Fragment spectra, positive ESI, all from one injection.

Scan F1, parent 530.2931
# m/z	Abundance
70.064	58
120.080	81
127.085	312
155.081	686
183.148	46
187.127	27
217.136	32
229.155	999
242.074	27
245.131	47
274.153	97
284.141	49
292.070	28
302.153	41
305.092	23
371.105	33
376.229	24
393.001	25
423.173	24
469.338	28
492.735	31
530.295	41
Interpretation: Ion C27H40N5O6+, likely [M+H]+ of C27H39N5O6; structure open. Retention time: 3.3 min.

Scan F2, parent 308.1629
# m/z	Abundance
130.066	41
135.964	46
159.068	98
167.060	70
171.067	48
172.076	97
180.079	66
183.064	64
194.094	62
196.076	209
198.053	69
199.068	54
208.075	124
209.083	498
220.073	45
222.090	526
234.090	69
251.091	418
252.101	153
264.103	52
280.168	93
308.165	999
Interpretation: Tentative composition C20H22NO2+. (p = 0.81). Retention time: 5.6 min.
Peak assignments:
  308.165 precursor
  280.168 C19H22NO+ (loss of CO)
  252.101 C16H14NO2+ (loss of C4H8)
  234.090 C16H12NO+ (loss of C4H10O)
  222.090 C15H12NO+ (loss of C5H10O)
  209.083 C14H11NO+•
  208.075 C14H10NO+ (loss of C6H12O)
  196.076 C13H10NO+ (loss of C7H12O)
  194.094 C14H12N+ (loss of C6H10O2)

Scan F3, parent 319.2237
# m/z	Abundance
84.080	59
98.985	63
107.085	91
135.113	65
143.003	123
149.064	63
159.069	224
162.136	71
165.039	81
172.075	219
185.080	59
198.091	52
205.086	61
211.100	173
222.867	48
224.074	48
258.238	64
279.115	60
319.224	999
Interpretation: By mass alone: 107.085 C8H11+, 84.080 C5H10N+. Retention time: 6.8 min.

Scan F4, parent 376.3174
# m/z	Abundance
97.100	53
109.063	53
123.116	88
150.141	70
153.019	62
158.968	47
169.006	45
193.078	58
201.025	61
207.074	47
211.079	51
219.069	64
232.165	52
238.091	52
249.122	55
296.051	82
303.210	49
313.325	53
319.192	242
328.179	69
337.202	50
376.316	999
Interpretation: Tentative composition C22H43NNaO2+. This ion alone may not settle the call. Retention time: 8.7 min.

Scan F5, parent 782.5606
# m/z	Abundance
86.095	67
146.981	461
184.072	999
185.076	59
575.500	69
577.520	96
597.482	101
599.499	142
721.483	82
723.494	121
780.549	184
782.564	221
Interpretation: Tentative composition C44H81NO8P+. Class: Glycerophospholipids. (p = 0.70). Retention time: 9.7 min.
Peak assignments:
  782.564 precursor
  723.494 C41H72O8P+ (loss of C3H9N)
  599.499 C39H67O4+ (loss of C5H14NO4P)
  575.500 C37H67O4+
  184.072 C5H15NO4P+
  86.095 C5H12N+

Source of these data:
Species: Pseudomonas aeruginosa
Mass spectrometer: impact
Sample metadata: time: 72 h; medium: SCFM1 with 0.5% porcine gastric mucin; strain: PAO1
Study: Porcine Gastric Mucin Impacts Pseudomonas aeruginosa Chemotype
